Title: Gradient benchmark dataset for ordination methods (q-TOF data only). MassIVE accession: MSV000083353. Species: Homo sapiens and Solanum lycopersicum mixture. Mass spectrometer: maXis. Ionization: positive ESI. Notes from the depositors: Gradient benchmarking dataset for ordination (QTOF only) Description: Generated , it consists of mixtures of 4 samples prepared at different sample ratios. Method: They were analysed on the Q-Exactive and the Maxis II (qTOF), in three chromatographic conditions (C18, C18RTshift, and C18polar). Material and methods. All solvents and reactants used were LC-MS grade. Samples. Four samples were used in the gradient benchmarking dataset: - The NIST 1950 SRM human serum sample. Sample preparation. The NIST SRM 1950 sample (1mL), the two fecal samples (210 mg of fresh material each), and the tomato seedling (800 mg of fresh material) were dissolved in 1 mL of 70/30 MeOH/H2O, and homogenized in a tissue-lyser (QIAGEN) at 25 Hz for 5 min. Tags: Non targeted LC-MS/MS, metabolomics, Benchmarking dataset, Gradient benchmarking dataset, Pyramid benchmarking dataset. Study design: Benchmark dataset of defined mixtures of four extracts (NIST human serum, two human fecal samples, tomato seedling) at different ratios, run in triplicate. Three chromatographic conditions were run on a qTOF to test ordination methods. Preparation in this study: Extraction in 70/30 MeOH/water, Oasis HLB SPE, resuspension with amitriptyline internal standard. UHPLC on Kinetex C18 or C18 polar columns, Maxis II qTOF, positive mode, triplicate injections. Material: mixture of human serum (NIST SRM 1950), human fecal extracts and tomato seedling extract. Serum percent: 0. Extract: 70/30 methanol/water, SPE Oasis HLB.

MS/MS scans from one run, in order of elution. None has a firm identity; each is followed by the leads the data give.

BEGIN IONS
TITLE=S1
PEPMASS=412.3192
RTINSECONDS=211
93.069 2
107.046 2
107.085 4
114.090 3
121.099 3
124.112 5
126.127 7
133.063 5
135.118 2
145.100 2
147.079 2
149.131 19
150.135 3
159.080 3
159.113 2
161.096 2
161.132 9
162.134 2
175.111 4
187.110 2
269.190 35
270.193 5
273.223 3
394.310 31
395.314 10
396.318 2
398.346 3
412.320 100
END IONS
The ion is C27H42NO2+.

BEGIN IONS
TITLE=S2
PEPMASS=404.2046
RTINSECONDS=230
83.049 10 C5H7O+
85.026 4
93.068 13 C7H9+
103.054 10 C8H7+
105.069 100 C8H9+
106.070 14
110.971 4
117.958 4
118.967 10
119.050 11
121.062 53
122.065 4
133.975 7
145.100 5 C11H13+
161.010 7
173.011 4
185.106 4
186.138 4
191.958 4
245.080 4 C14H13O4+
245.938 6
247.934 5
259.118 4
263.053 5 C13H11O6+
267.118 5
277.904 4
337.198 6
339.229 7
END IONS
Best ion formula, uncertain: C22H30NO6+. Another ion of the same compound would help confirm this.

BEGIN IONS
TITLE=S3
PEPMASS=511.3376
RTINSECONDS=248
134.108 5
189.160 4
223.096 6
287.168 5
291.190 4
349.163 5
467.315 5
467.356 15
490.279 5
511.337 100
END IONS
Best ion formula, uncertain: C30H48NaO5+. Another ion of the same compound would help confirm this.

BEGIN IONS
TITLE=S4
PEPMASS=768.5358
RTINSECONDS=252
376.259 100
377.265 28
394.270 5 C22H32N7+
398.244 22
399.242 7
END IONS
Tentatively CC(C)(C)C(=O)Nc1cc(NC(=O)C(C)(C)C)cc(NC(=O)C(C)(C)C)c1 (C21H33N3O3, [2M+NH4]+). Another ion of the same compound would help confirm this.

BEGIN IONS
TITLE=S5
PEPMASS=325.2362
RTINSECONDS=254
81.069 17 C6H9+
91.051 22
93.069 79 C7H9+
95.083 53
105.068 63 C8H9+
107.084 83
109.099 64
117.069 29 C9H9+
119.084 40 C9H11+
121.100 68 C9H13+
123.116 31 C9H15+
131.085 85 C10H11+
133.101 57 C10H13+
135.116 91 C10H15+
145.099 77 C11H13+
147.116 38 C11H15+
149.096 13 C10H13O+
149.132 55 C11H17+
150.136 13
159.114 62
163.111 16 C11H15O+
173.133 59
187.149 17
189.162 26 C14H21+
215.179 100 C16H23+
216.180 15
233.190 57
234.193 16
END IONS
Likely the lipid MG 16:3 (C19H32O4, [M+H]+).

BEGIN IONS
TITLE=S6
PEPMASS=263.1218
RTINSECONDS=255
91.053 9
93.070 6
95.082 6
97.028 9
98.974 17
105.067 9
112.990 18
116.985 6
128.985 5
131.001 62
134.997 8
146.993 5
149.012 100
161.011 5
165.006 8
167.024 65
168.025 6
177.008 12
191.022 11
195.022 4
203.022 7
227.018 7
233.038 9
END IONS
By mass alone: 97.028 C5H5O2+, 93.070 C7H9+, 91.053 C7H7+.

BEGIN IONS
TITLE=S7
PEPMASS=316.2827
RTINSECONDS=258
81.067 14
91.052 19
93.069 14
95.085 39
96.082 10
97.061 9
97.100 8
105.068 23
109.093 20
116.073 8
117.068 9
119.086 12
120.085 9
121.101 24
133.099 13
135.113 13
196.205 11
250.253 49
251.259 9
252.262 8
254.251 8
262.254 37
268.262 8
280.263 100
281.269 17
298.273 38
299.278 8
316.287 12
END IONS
Best ion formula, uncertain: C18H38NO3+.

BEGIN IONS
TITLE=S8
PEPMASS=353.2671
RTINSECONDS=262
81.068 12
91.053 39 C7H7+
93.067 45
95.084 68 C7H11+
96.087 11
105.069 39 C8H9+
107.084 60
109.100 77 C8H13+
117.068 16 C9H9+
119.085 31 C9H11+
121.100 61 C9H13+
123.117 38 C9H15+
131.085 34 C10H11+
133.101 37 C10H13+
135.116 65 C10H15+
137.134 12
145.100 60 C11H13+
147.114 27
149.131 61 C11H17+
159.117 33
161.130 25
163.147 19 C12H19+
173.132 44 C13H17+
175.146 10 C13H19+
187.146 27 C14H19+
243.208 35 C18H27+
261.222 100
262.223 14
END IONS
The ion is C21H37O4+. Class: Fatty Acyls.

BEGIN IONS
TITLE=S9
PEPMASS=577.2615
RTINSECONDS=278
95.015 5 C2H7O2S+
133.103 11
159.118 6
212.980 5
230.991 5
243.211 8
249.003 10 C6H10NaO7S+
250.006 6
261.224 30 C15H33OS+
335.259 5 C18H39O3S+
339.220 9
341.048 5 C9H18NaO10S+
351.252 100 C21H35O4+
352.255 21
353.259 4
433.182 4
435.258 5
443.282 5 C20H43O10+
458.162 5
461.214 5 C20H38NaO8S+
480.296 4
END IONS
A weak lead: SQMG 16:1, C25H46O11S, [M+Na]+.

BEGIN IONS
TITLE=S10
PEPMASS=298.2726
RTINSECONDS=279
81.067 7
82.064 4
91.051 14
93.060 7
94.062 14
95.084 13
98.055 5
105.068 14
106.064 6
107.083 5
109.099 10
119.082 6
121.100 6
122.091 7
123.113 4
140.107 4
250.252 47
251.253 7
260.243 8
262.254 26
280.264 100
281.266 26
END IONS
Best ion formula, uncertain: C18H36NO2+. Another ion of the same compound would help confirm this.

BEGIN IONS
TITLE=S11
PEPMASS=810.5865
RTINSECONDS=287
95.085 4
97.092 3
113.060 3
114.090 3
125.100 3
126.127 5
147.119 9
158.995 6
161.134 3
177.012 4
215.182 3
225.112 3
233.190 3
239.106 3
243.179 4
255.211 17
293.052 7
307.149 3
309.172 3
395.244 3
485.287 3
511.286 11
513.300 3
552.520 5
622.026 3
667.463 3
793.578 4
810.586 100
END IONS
By mass alone: 126.127 C8H16N+, 114.090 C6H12NO+, 95.085 C7H11+.

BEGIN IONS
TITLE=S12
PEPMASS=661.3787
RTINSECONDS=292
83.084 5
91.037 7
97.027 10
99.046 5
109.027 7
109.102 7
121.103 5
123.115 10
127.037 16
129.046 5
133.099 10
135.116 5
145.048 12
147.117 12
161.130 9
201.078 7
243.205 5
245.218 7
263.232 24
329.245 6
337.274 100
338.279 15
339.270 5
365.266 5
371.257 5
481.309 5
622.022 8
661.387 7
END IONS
Losses from the precursor: C12H20O10 to 337.274. By mass alone: 109.027 C6H5O2+.

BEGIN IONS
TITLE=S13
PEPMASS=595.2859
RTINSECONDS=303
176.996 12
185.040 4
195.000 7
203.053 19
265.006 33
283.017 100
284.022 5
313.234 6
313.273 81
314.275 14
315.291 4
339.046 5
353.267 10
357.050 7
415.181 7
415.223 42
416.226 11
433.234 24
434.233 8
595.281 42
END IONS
Losses from the precursor: C6H10O5 to 433.234, C6H12O6 to 415.223.

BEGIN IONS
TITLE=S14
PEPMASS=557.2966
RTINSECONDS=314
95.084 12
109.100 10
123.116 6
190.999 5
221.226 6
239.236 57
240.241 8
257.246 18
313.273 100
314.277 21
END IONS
The ion is C25H49O11S+.

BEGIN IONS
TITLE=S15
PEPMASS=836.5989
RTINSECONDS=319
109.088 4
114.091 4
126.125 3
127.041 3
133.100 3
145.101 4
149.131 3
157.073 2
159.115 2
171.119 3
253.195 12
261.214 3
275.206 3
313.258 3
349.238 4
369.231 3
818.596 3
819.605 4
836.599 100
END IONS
By mass alone: 149.131 C11H17+, 145.101 C11H13+, 114.091 C6H12NO+.

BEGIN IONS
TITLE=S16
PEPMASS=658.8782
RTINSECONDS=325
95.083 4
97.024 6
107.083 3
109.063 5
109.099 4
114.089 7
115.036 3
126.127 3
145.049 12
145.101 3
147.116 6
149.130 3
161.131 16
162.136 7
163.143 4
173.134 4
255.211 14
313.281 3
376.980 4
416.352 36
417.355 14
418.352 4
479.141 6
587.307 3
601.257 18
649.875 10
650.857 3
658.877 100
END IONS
By mass alone: 163.143 C7H19N2O2+, 161.131 C12H17+, 147.116 C11H15+, 145.049 C6H9O4+, 126.127 C8H16N+.

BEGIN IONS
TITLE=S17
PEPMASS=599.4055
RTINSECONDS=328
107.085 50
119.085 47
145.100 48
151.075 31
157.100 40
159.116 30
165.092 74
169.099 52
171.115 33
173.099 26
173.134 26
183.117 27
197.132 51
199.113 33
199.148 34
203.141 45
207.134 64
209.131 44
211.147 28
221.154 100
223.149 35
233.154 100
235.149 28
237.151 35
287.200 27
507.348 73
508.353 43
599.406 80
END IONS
Best ion formula, uncertain: C40H55O4+. The call may need more than this one scan.

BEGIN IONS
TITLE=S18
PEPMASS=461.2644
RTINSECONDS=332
93.070 10 C7H9+
95.084 12
98.984 18 H4O4P+
105.067 4
107.083 11
109.101 13 C8H13+
119.085 7 C9H11+
121.099 14
127.015 14 C2H8O4P+
133.099 5
135.116 11 C10H15+
149.131 14 C11H17+
155.009 9 C3H8O5P+
159.116 6 C12H15+
161.135 5
173.134 5
183.042 12
201.051 8 C5H14O6P+
243.206 7
261.222 6
335.219 5
335.257 100 C21H35O3+
336.259 27
337.262 7
END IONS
[M+H]+ of C23H41O7P; a weak lead is CCC=CCC=CCC=CCCCCCCCC(=O)OCC(O)COP(=O)(O)OCC or something close to it. Class: Glycerophospholipids.
Ranked candidates for C23H41O7P [M+H]+: CCC=CCC=CCC=CCCCCCCCC(=O)OCC(O)COP(=O)(O)OCC 26%; CCC=CCC=CCC=CCCCCCCCC(=O)OC(CO)COP(=O)(O)OCC (in silico) 4%; something else 70%

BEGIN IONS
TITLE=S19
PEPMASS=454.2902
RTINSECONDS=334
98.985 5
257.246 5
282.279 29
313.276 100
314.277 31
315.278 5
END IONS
The ion is C21H45NO7P+. A better scan would help confirm this.
